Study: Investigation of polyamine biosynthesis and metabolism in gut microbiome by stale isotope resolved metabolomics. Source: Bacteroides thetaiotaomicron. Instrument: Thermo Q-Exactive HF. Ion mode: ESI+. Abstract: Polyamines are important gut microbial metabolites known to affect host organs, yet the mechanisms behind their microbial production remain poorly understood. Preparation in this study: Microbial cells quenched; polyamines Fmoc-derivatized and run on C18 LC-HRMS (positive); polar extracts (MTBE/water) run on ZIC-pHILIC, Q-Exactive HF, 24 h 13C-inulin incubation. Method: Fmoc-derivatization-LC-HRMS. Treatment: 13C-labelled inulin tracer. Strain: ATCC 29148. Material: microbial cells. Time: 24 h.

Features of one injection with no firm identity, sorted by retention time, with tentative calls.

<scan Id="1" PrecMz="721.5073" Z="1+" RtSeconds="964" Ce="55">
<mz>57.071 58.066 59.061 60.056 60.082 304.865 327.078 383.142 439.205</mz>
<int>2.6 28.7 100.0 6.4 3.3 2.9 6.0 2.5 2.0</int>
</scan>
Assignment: Ion formula probably C44H70N2O4P+. Another ion of the same compound would help confirm this. (p = 0.61).
Annotated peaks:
58.066 = C3H8N+
59.061 = C2H7N2+

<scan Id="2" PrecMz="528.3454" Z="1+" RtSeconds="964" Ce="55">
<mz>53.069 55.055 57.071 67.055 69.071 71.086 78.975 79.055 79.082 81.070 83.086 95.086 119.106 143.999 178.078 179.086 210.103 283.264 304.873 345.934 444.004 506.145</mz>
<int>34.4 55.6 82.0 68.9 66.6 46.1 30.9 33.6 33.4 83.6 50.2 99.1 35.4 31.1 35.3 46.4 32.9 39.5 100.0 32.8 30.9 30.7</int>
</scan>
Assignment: Ion formula probably C33H47NNaO3+. Another ion of the same compound would help confirm this. (p = 0.71).
Annotated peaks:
55.055 = C4H7+
57.071 = C4H9+
67.055 = C5H7+
69.071 = C5H9+
71.086 = C5H11+
79.055 = C6H7+
81.070 = C6H9+
83.086 = C6H11+
95.086 = C7H11+
119.106 = C6H15O2+
178.078 = C14H10+•
179.086 = C14H11+
283.264 = C18H35O2+

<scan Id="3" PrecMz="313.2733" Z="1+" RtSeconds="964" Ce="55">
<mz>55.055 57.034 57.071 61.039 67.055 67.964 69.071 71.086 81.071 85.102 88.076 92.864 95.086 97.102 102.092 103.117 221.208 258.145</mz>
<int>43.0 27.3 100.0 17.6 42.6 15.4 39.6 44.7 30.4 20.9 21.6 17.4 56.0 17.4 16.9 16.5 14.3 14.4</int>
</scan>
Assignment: Likely the lipid MG 16:0 (C19H38O4, [M+H-H2O]+). (p = 0.87).
Annotated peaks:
55.055 = C4H7+
57.034 = C3H5O+
57.071 = C4H9+
67.055 = C5H7+
69.071 = C5H9+
71.086 = C5H11+
81.071 = C6H9+
85.102 = C6H13+
95.086 = C7H11+
97.102 = C7H13+

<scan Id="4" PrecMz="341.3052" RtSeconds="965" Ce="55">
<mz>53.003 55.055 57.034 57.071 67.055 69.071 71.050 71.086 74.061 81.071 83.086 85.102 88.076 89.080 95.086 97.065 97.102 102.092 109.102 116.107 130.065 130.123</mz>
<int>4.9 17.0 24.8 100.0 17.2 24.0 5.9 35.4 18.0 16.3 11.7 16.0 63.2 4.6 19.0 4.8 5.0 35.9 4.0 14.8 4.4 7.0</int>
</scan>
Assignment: Likely the lipid MG 18:0 (C21H42O4, [M+H-H2O]+). (p = 0.75).
Annotated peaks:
53.003 = C3HO+
55.055 = C4H7+
57.034 = C3H5O+
57.071 = C4H9+
67.055 = C5H7+
69.071 = C5H9+
71.050 = C4H7O+
71.086 = C5H11+
81.071 = C6H9+
83.086 = C6H11+
85.102 = C6H13+
95.086 = C7H11+
97.065 = C6H9O+
97.102 = C7H13+
109.102 = C8H13+

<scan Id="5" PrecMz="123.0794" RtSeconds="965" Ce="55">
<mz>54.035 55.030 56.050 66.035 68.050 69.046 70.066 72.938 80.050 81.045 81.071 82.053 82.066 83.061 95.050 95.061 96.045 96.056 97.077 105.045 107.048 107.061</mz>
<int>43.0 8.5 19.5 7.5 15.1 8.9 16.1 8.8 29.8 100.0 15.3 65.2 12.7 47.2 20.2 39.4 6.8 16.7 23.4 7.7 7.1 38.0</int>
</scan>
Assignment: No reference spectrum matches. No formula scored well. By mass alone: 107.061 C6H7N2+, 96.056 C4H6N3+, 95.061 C5H7N2+, 95.050 C6H7O+, 83.061 C4H7N2+, 81.071 C6H9+, 81.045 C4H5N2+.

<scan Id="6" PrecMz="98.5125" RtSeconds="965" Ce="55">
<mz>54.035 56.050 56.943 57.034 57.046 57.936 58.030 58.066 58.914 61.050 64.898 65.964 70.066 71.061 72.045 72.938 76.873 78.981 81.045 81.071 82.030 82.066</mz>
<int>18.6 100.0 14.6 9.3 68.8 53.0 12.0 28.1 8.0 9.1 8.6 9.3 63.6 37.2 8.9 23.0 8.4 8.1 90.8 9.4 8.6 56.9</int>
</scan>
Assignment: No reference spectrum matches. No formula scored well. The spectrum may be mixed.

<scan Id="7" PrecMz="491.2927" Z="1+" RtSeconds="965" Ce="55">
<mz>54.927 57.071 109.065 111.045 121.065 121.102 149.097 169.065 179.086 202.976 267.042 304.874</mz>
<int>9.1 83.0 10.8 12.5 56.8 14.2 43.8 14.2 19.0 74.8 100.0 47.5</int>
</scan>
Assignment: Likely formula C28H43O5P ([M+H]+, ion C28H44O5P+). A better scan would help confirm this. (p = 0.87).
Annotated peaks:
57.071 = C4H9+
109.065 = C7H9O+
111.045 = C6H7O2+
121.065 = C8H9O+
121.102 = C9H13+
149.097 = C10H13O+
169.065 = C12H9O+
179.086 = C14H11+
267.042 = C12H12O5P+

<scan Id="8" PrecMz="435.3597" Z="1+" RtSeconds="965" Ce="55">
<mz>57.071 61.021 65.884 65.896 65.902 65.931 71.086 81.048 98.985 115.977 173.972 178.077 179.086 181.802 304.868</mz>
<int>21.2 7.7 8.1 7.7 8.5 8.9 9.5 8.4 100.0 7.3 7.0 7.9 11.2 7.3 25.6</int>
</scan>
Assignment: [M+H]+ of C24H51O4P; probably Tris(2-ethylhexyl)phosphate, CCCCC(CC)COP(=O)(OCC(CC)CCCC)OCC(CC)CCCC or a near isomer. Class: Organic phosphoric acids and derivatives. (p = 0.88).
Candidates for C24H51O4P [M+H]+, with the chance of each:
Tris(2-ethylhexyl)phosphate, CCCCC(CC)COP(=O)(OCC(CC)CCCC)OCC(CC)CCCC 0.39
didodecyl hydrogen phosphate, CCCCCCCCCCCCOP(=O)(O)OCCCCCCCCCCCC 0.04
something else 0.57
Annotated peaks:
57.071 = C4H9+
71.086 = C5H11+
98.985 = H4O4P+

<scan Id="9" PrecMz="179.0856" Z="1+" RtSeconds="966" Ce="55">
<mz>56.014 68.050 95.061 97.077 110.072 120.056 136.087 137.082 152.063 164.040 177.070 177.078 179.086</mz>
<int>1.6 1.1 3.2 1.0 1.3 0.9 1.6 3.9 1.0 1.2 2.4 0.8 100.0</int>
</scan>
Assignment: Ion formula C14H11+; adduct and structure open. A better scan would help confirm this.

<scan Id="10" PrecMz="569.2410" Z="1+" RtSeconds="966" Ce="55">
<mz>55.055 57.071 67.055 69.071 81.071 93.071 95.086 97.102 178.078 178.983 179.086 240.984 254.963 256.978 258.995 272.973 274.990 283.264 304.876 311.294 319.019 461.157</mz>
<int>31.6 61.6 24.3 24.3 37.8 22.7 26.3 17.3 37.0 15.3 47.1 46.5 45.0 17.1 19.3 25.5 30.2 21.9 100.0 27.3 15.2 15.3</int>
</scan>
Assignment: Ion formula probably C35H34N2NaO4+. Another ion of the same compound would help confirm this. Much of the strong signal is not assigned to this ion.

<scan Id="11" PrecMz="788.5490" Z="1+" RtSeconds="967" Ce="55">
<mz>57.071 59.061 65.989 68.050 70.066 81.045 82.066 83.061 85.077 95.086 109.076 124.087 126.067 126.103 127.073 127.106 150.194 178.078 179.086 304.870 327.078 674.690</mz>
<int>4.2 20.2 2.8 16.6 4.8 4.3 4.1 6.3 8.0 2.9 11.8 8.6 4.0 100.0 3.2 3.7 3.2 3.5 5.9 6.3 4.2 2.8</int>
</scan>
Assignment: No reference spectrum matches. No formula scored well. By mass alone: 126.103 C6H12N3+, 124.087 C6H10N3+, 109.076 C6H9N2+, 85.077 C4H9N2+, 83.061 C4H7N2+.

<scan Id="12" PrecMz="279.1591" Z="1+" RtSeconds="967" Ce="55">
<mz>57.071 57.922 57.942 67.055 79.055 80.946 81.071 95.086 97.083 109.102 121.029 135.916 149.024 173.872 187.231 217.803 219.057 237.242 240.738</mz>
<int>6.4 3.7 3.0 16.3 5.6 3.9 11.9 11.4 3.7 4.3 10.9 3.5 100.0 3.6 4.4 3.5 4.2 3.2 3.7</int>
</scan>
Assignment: Likely formula C16H22O4 ([M+H]+, ion C16H23O4+). (p = 0.95).
Candidates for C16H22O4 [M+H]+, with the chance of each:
Dibutyl phthalate, CCCCOC(=O)c1ccccc1C(=O)OCCCC 0.30
Diisobutyl phthalate, CC(C)COC(=O)c1ccccc1C(=O)OCC(C)C 0.08
something else 0.62
Annotated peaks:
57.071 = C4H9+
67.055 = C5H7+
79.055 = C6H7+
81.071 = C6H9+
95.086 = C7H11+
109.102 = C8H13+
121.029 = C7H5O2+
149.024 = C8H5O3+

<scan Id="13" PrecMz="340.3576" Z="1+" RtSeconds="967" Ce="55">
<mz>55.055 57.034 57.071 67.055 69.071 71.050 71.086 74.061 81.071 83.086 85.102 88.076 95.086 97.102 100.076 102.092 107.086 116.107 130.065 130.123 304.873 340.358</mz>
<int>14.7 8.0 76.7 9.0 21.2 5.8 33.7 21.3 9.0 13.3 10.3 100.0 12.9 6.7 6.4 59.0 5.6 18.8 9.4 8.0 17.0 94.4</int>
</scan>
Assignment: Tentatively Docosanamide, CCCCCCCCCCCCCCCCCCCCCC(N)=O or a related isomer (C22H45NO, [M+H]+). (p = 0.63).
Candidates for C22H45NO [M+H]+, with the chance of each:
Docosanamide, CCCCCCCCCCCCCCCCCCCCCC(N)=O 0.63
something else 0.37
Annotated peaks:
55.055 = C4H7+
57.034 = C3H5O+
57.071 = C4H9+
67.055 = C5H7+
69.071 = C5H9+
71.050 = C4H7O+
71.086 = C5H11+
74.061 = C3H8NO+
81.071 = C6H9+
83.086 = C6H11+
85.102 = C6H13+
88.076 = C4H10NO+
95.086 = C7H11+
97.102 = C7H13+
100.076 = C5H10NO+
102.092 = C5H12NO+
107.086 = C8H11+
116.107 = C6H14NO+
130.123 = C7H16NO+
340.358 = precursor

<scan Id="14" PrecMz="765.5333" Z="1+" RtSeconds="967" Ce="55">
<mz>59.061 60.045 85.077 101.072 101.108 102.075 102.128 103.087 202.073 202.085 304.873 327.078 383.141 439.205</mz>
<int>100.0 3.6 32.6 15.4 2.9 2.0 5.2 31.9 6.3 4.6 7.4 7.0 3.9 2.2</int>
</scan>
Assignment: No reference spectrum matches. No formula scored well. By mass alone: 103.087 C4H11N2O+, 102.128 C6H16N+, 101.072 C4H9N2O+, 85.077 C4H9N2+.

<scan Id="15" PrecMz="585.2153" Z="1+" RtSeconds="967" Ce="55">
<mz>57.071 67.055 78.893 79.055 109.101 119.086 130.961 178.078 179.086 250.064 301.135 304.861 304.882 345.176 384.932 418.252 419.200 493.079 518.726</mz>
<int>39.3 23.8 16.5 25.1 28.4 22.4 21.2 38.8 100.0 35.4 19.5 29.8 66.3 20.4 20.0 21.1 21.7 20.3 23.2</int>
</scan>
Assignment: Likely formula C35H34N2O4 ([M+K]+, ion C35H34KN2O4+). Another ion of the same compound would help confirm this. (p = 0.81).
Annotated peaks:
57.071 = C4H9+
67.055 = C5H7+
79.055 = C6H7+
109.101 = C8H13+
119.086 = C9H11+
178.078 = C14H10+•
179.086 = C14H11+
250.064 = C14H13KNO+
301.135 = C20H17N2O+
